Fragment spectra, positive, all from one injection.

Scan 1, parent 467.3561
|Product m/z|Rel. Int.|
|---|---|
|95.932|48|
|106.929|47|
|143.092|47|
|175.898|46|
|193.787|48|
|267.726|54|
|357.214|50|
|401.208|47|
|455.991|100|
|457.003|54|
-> Best ion formula, uncertain: C24H51O8+. A better scan would help confirm this. Retention 537 s.

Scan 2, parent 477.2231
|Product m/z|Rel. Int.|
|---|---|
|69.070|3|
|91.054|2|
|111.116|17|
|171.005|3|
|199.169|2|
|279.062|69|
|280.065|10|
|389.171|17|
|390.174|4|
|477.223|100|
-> [M+Na]+ of C27H34O6; a weak lead is CC(C)C(=O)OCC(C)(C)C(OC(=O)c1ccccc1C(=O)OCc1ccccc1)C(C)C or something close to it. Likely class: Benzene and substituted derivatives. Retention 624 s.
Annotated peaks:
111.116: C8H15+
279.062: C15H12NaO4+
389.171: C23H26NaO4+
477.223: C27H34NaO6+ precursor
Candidates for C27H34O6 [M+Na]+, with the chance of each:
CC(C)C(=O)OCC(C)(C)C(OC(=O)c1ccccc1C(=O)OCc1ccccc1)C(C)C, p=56%
CCCC(=O)OCC(C)(C)C(OC(=O)c1ccccc1C(=O)OCc1ccccc1)C(C)C, p=8%
CC(C)C(=O)OC(C(C)C)C(C)(C)COC(=O)c1ccccc1C(=O)OCc1ccccc1 (in silico), p=3%
not listed, p=33%

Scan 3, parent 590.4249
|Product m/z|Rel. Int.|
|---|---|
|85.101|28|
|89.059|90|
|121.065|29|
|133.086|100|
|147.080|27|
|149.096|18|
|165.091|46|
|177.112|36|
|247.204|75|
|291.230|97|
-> [M+NH4]+ of C31H56O9; a weak lead is CCCCCCCCCc1ccc(OCCOCCOCCOCCOCCOCCOCCOCCO)cc1 or something close to it. Likely class: Phenol ethers. Retention 595 s.
Annotated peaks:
85.101: C6H13+
121.065: C8H9O+
147.080: C10H11O+
149.096: C10H13O+
165.091: C10H13O2+
247.204: C17H27O+
291.230: C19H31O2+
Candidates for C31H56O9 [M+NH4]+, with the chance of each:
CCCCCCCCCc1ccc(OCCOCCOCCOCCOCCOCCOCCOCCO)cc1, p=30%
CCCCCCC(C)(C)c1ccc(OCCOCCOCCOCCOCCOCCOCCOCCO)cc1, p=20%
not listed, p=50%

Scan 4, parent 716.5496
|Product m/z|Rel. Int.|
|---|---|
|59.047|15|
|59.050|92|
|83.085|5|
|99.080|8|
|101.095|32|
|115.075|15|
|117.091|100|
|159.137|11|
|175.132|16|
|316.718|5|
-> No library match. No confident formula. Fragments with one fitting formula: 159.137 C9H19O2+, 117.091 C6H13O2+, 115.075 C6H11O2+, 101.095 C6H13O+, 99.080 C6H11O+, 83.085 C6H11+. Retention 608 s.

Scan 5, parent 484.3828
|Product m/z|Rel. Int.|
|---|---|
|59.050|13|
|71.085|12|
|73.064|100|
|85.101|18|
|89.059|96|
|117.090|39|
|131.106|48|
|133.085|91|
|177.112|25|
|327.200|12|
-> C24H54NO8+; most likely C24H50O8 as [M+NH4]+. No structure assigned. Likely class: Organooxygen compounds. Retention 567 s.
Annotated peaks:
59.050: C3H7O+
71.085: C5H11+
73.064: C4H9O+
85.101: C6H13+
89.059: C4H9O2+
117.090: C6H13O2+
131.106: C7H15O2+
133.085: C6H13O3+
177.112: C8H17O4+
327.200: C14H31O8+
Candidates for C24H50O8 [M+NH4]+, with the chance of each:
CCCCCCCCCCOCCOCCOCCOCCOCCOCCOCCO, p=38%
CC(C)CCCCCCCOCCOCCOCCOCCOCCOCCOCCO, p=5%
CCCCCCCCCCC(O)COCCOCCOCCOCCOCCOCCO, p=3%
not listed, p=54%

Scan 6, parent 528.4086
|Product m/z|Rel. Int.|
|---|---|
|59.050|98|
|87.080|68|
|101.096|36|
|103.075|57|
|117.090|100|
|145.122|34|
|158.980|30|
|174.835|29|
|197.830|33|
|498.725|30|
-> Best ion formula, uncertain: C26H58NO9+. Retention 531 s.

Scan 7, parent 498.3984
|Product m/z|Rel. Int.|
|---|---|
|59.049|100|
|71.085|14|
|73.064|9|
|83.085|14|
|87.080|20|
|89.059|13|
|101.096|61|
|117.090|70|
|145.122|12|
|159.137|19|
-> Best ion formula, uncertain: C25H56NO8+. A better scan would help confirm this. Retention 584 s.
Annotated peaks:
59.049: C3H7O+
71.085: C5H11+
73.064: C4H9O+
83.085: C6H11+
87.080: C5H11O+
89.059: C4H9O2+
101.096: C6H13O+
117.090: C6H13O2+
145.122: C8H17O2+
159.137: C9H19O2+
Candidates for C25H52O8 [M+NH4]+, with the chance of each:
CCCCCCCCCCCOCCOCCOCCOCCOCCOCCOCCO, p=24%
CCCCCCCCCCCCOCC(O)COCCOCCOCCOCCOCCO, p=5%
not listed, p=71%

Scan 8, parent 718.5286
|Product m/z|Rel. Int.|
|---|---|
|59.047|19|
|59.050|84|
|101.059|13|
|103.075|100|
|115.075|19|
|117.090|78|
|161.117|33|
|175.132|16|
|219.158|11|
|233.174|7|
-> C35H76NO13+; most likely C35H72O13 as [M+NH4]+. No structure assigned. Likely class: Organooxygen compounds. Retention 522 s.
Annotated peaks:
59.050: C3H7O+
101.059: C5H9O2+
103.075: C5H11O2+
115.075: C6H11O2+
117.090: C6H13O2+
161.117: C8H17O3+
175.132: C9H19O3+
219.158: C11H23O4+
233.174: C12H25O4+

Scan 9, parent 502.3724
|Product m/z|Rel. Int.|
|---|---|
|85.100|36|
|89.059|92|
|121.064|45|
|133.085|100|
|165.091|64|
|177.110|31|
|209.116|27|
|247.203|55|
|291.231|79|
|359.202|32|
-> [M+NH4]+ of C27H48O7; a weak lead is CCCCCCCCCc1ccc(OCCOCCOCCOCCOCCOCCO)cc1 or something close to it. Likely class: Phenol ethers. Retention 596 s.
Annotated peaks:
85.100: C6H13+
121.064: C8H9O+
165.091: C10H13O2+
209.116: C12H17O3+
Candidates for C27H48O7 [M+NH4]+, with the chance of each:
CCCCCCCCCc1ccc(OCCOCCOCCOCCOCCOCCO)cc1, p=41%
CCCCCCC(C)(C)c1ccc(OCCOCCOCCOCCOCCOCCO)cc1, p=15%
CCCCCCCCCc1ccccc1OCCOCCOCCOCCOCCOCCO, p=5%
not listed, p=39%

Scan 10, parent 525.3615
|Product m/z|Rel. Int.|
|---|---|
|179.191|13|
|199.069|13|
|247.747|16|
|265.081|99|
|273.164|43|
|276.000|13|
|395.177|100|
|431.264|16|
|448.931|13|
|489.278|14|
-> Best ion formula, uncertain: C26H53O10+. This ion alone may not settle the call. Retention 513 s.

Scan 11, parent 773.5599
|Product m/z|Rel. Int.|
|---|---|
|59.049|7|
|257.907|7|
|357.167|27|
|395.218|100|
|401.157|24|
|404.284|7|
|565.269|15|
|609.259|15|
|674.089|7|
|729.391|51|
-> Ion formula C39H81O14+; adduct and structure open. A better scan would help confirm this. Retention 561 s.

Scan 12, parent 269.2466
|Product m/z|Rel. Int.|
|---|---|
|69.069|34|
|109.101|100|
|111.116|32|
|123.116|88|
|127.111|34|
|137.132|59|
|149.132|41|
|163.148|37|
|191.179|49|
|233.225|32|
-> C17H33O2+; most likely C17H32O2 as [M+H]+. No structure assigned. Retention 581 s.
Annotated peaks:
69.069: C5H9+
109.101: C8H13+
111.116: C8H15+
123.116: C9H15+
127.111: C8H15O+
137.132: C10H17+
191.179: C14H23+
233.225: C17H29+
Candidates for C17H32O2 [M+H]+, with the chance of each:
CC(O)CC1C(C)(O)CCC2C(C)(C)CCCC21C, p=12%
CC1CC(C)(C)C2CCC(C)(O)C(CCO)C2(C)C1, p=3%
not listed, p=85%

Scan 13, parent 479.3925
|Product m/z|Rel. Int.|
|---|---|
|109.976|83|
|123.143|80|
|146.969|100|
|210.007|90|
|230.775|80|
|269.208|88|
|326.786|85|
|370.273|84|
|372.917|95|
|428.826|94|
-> Ion formula C26H55O7+; adduct and structure open. A better scan would help confirm this. Retention 635 s.

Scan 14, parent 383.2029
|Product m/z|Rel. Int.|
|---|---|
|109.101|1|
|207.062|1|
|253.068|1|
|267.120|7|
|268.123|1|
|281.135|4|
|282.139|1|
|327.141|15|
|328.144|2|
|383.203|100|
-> [M+Na]+ of C18H32O7, probably Tributyl citrate, CCCCOC(=O)CC(O)(CC(=O)OCCCC)C(=O)OCCCC. Likely class: Carboxylic acids and derivatives. Retention 582 s.
Annotated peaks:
109.101: C8H13+
207.062: C9H12NaO4+
267.120: C12H20NaO5+
281.135: C13H22NaO5+
327.141: C14H24NaO7+
383.203: C18H32NaO7+ precursor
Candidates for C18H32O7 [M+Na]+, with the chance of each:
Tributyl citrate, CCCCOC(=O)CC(O)(CC(=O)OCCCC)C(=O)OCCCC, p=86%
tris(2-methylpropyl) 2-hydroxypropane-1,2,3-tricarboxylate, CC(C)COC(=O)CC(O)(CC(=O)OCC(C)C)C(=O)OCC(C)C, p=6%
not listed, p=8%

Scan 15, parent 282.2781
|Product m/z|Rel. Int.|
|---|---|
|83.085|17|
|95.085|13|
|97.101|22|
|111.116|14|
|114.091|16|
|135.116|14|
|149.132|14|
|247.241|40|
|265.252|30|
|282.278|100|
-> Tentatively the lipid FA 18:1 amide (C18H35NO, [M+H]+). Retention 632 s.
Annotated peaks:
83.085: C6H11+
95.085: C7H11+
97.101: C7H13+
111.116: C8H15+
114.091: C6H12NO+
135.116: C10H15+
149.132: C11H17+
247.241: C18H31+
265.252: C18H33O+
282.278: C18H36NO+ precursor

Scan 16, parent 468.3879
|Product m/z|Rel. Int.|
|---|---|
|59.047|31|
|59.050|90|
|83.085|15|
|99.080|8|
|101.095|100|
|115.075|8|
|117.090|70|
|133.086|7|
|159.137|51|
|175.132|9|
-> C24H54NO7+; most likely C24H50O7 as [M+NH4]+. No structure assigned. Likely class: Organooxygen compounds. Retention 615 s.
Annotated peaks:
59.050: C3H7O+
83.085: C6H11+
99.080: C6H11O+
101.095: C6H13O+
115.075: C6H11O2+
117.090: C6H13O2+
159.137: C9H19O2+
175.132: C9H19O3+

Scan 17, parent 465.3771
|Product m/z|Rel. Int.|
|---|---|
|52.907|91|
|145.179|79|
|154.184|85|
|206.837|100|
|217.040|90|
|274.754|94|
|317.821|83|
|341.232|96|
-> Best ion formula, uncertain: C25H53O7+. A better scan would help confirm this. Retention 620 s.

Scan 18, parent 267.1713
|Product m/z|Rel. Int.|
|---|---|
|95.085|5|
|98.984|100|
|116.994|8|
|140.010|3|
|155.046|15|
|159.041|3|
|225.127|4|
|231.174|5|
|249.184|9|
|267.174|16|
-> [M+H]+ of C12H27O4P, probably Tributyl phosphate, CCCCOP(=O)(OCCCC)OCCCC. Likely class: Organic phosphoric acids and derivatives. Retention 558 s.
Annotated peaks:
95.085: C7H11+
98.984: H4O4P+
155.046: C4H12O4P+
267.174: C12H28O4P+ precursor
Candidates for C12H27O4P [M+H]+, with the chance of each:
Tributyl phosphate, CCCCOP(=O)(OCCCC)OCCCC, p=82%
not listed, p=18%

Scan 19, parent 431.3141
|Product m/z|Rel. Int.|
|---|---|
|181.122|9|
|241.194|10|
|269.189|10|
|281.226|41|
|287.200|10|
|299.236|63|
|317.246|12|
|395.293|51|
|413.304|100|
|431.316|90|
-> Likely Hecogenin, CC1CCC2(OC1)OC1CC3C4CCC5CC(O)CCC5(C)C4CC(=O)C3(C)C1C2C or a close isomer (C27H42O4, [M+H]+). Retention 600 s.
Annotated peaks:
181.122: C11H17O2+
241.194: C18H25+
269.189: C19H25O+
281.226: C21H29+
287.200: C19H27O2+
299.236: C21H31O+
317.246: C21H33O2+
395.293: C27H39O2+
413.304: C27H41O3+
431.316: C27H43O4+ precursor
Candidates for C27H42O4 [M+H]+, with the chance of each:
Hecogenin, CC1CCC2(OC1)OC1CC3C4CCC5CC(O)CCC5(C)C4CC(=O)C3(C)C1C2C, p=14%
CC1CCC2(OC1)OC1CC3C4CCC5CCCCC5(C)C4C(O)C(=O)C3(C)C1C2C, p=12%
CC1CCC2(OC1)OC1C(O)C3C4CCC5CCCCC5(C)C4CC(=O)C3(C)C1C2C, p=6%
CC1CCC2(OC1)OC1CC3C4CCC5CCCC(O)C5(C)C4CC(=O)C3(C)C1C2C, p=4%
CC1CCC2(OC1)OC1CC3C4CCC5CCCCC5(C)C4CC(=O)C3(C)C1(O)C2C (in silico), p=3%
not listed, p=61%

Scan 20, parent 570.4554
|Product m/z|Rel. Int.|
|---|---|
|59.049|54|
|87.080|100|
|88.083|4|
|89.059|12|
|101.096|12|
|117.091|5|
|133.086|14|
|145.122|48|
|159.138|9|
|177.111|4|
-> [M+NH4]+ of C29H60O9; a weak lead is CCCCCCCCCCCCCOCCOCCOCCOCCOCCOCCOCCOCCO or something close to it. Likely class: Organooxygen compounds. A better scan would help confirm this. Retention 624 s.
Annotated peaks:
59.049: C3H7O+
87.080: C5H11O+
89.059: C4H9O2+
101.096: C6H13O+
117.091: C6H13O2+
133.086: C6H13O3+
145.122: C8H17O2+
159.138: C9H19O2+
Candidates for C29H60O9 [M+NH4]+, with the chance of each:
CCCCCCCCCCCCCOCCOCCOCCOCCOCCOCCOCCOCCO, p=37%
CC(C)CCCCCCCCCCOCCOCCOCCOCCOCCOCCOCCOCCO, p=9%
not listed, p=54%

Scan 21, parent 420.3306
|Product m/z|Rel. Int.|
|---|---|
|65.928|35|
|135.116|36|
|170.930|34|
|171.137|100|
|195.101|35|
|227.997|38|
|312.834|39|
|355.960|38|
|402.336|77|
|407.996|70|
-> Ion formula C22H46NO6+; adduct and structure open. A better scan would help confirm this. Retention 635 s.

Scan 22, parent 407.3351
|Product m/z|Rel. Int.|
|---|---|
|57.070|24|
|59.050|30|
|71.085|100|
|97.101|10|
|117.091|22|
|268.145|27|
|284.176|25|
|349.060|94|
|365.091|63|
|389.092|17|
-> Best ion formula, uncertain: C22H47O6+. Retention 605 s.

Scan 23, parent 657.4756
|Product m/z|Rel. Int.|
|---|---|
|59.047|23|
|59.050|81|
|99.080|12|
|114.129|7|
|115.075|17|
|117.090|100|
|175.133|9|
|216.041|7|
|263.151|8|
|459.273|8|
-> Tentatively PPG (11), CC(O)COC(C)COC(C)COC(C)COC(C)COC(C)COC(C)COC(C)COC(C)COC(C)COC(C)CO (C33H68O12, [M+H]+). A better scan would help confirm this. Retention 525 s.
Annotated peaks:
59.050: C3H7O+
99.080: C6H11O+
115.075: C6H11O2+
117.090: C6H13O2+
175.133: C9H19O3+
Candidates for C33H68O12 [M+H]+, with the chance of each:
PPG (11), CC(O)COC(C)COC(C)COC(C)COC(C)COC(C)COC(C)COC(C)COC(C)COC(C)COC(C)CO, p=55%
not listed, p=45%

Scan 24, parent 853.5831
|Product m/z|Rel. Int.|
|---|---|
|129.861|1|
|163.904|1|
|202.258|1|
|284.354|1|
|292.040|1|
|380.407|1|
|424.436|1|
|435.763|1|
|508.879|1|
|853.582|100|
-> Best ion formula, uncertain: C42H86NaO15+. This ion alone may not settle the call. Retention 578 s.

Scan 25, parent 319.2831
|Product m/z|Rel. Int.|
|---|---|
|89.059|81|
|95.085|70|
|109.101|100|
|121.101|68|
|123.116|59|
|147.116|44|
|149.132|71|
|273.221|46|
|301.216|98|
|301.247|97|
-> [M+H]+ of C18H38O4; a weak lead is Triethylene Glycol Monododecyl Ether, CCCCCCCCCCCCOCCOCCOCCO or something close to it. Retention 612 s.
Annotated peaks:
95.085: C7H11+
109.101: C8H13+
121.101: C9H13+
123.116: C9H15+
147.116: C11H15+
149.132: C11H17+

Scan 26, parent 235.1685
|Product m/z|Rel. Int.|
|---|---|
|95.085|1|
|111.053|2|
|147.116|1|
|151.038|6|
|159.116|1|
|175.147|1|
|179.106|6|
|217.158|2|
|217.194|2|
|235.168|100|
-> C15H23O2+; most likely C15H22O2 as [M+H]+. No structure assigned. Retention 562 s.

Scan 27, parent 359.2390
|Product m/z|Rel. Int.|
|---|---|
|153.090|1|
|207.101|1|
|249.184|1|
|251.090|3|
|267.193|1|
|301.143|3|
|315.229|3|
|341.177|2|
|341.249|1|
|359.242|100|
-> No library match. No confident formula. Retention 534 s.

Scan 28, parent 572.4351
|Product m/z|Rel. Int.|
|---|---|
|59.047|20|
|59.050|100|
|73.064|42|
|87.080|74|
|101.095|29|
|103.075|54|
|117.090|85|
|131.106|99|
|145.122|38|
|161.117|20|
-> C28H62NO10+; most likely C28H58O10 as [M+NH4]+. No structure assigned. Likely class: Organooxygen compounds. Retention 529 s.
Annotated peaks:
59.050: C3H7O+
73.064: C4H9O+
87.080: C5H11O+
101.095: C6H13O+
103.075: C5H11O2+
117.090: C6H13O2+
131.106: C7H15O2+
145.122: C8H17O2+
161.117: C8H17O3+

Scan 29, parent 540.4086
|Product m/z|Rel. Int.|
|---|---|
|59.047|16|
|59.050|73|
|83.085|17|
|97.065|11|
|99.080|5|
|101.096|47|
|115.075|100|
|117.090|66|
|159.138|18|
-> Best ion formula, uncertain: C27H58NO9+. The call may need more than this one scan. Retention 569 s.
Annotated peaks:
59.050: C3H7O+
83.085: C6H11+
97.065: C6H9O+
99.080: C6H11O+
101.096: C6H13O+
115.075: C6H11O2+
117.090: C6H13O2+
159.138: C9H19O2+

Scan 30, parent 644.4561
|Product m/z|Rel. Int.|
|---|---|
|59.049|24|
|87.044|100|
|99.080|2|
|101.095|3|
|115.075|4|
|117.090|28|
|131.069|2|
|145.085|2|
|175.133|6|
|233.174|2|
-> C31H66NO12+; most likely C31H62O12 as [M+NH4]+. No structure assigned. Retention 545 s.
Annotated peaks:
59.049: C3H7O+
87.044: C4H7O2+
115.075: C6H11O2+
117.090: C6H13O2+
175.133: C9H19O3+

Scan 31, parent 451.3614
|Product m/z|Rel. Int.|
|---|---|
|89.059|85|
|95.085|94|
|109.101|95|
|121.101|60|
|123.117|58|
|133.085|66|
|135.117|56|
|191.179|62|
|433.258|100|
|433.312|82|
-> Ion formula C24H51O7+; adduct and structure open. Likely class: Organooxygen compounds. A better scan would help confirm this. Retention 614 s.
Annotated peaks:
95.085: C7H11+
109.101: C8H13+
121.101: C9H13+
123.117: C9H15+
135.117: C10H15+
191.179: C14H23+

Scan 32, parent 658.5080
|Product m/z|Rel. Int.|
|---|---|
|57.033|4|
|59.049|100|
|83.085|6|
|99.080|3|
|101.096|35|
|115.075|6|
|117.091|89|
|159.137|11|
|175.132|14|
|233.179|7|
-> C33H72NO11+; most likely C33H68O11 as [M+NH4]+. No structure assigned. Likely class: Organooxygen compounds. A better scan would help confirm this. Retention 593 s.
Annotated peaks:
57.033: C3H5O+
59.049: C3H7O+
83.085: C6H11+
101.096: C6H13O+
115.075: C6H11O2+
117.091: C6H13O2+
159.137: C9H19O2+
175.132: C9H19O3+
Candidates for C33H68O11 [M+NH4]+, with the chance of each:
CCCOC(C)COC(C)COC(C)COC(C)COC(C)COC(C)COC(C)COC(C)COC(C)COC(C)CO, p=22%
CC(O)COC(C)COC(C)COC(C)COC(C)COC(C)COC(C)COC(C)COC(C)COC(C)COC(C)C (in silico), p=10%
not listed, p=68%

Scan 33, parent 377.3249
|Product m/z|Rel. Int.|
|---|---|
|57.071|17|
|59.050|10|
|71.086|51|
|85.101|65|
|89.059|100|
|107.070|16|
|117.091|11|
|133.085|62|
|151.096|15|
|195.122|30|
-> [M+H]+ of C21H44O5; a weak lead is 2-[2-[2-(2-tridecoxyethoxy)ethoxy]ethoxy]ethanol, CCCCCCCCCCCCCOCCOCCOCCOCCO or something close to it. Likely class: Organooxygen compounds. Retention 627 s.
Annotated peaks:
59.050: C3H7O+
71.086: C5H11+
85.101: C6H13+
107.070: C4H11O3+
117.091: C6H13O2+
151.096: C6H15O4+
195.122: C8H19O5+
Candidates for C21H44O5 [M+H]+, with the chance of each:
2-[2-[2-(2-tridecoxyethoxy)ethoxy]ethoxy]ethanol, CCCCCCCCCCCCCOCCOCCOCCOCCO, p=55%
not listed, p=45%

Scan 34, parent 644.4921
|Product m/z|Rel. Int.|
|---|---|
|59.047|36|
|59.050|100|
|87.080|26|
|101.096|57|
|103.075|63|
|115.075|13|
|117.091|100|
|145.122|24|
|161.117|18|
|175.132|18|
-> C32H70NO11+; most likely C32H66O11 as [M+NH4]+. No structure assigned. Likely class: Organooxygen compounds. A better scan would help confirm this. Retention 570 s.
Annotated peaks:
59.050: C3H7O+
87.080: C5H11O+
101.096: C6H13O+
103.075: C5H11O2+
115.075: C6H11O2+
117.091: C6H13O2+
145.122: C8H17O2+
161.117: C8H17O3+
175.132: C9H19O3+
Candidates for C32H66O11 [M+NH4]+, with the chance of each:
CCCCCCCCCCCCOCCOCCOCCOCCOCCOCCOCCOCCOCCOCCO, p=43%
not listed, p=57%

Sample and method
Source given for the study: environmental samples
Instrument: LTQ Orbitrap Elite
Material: sea spray aerosol on filter
Dataset: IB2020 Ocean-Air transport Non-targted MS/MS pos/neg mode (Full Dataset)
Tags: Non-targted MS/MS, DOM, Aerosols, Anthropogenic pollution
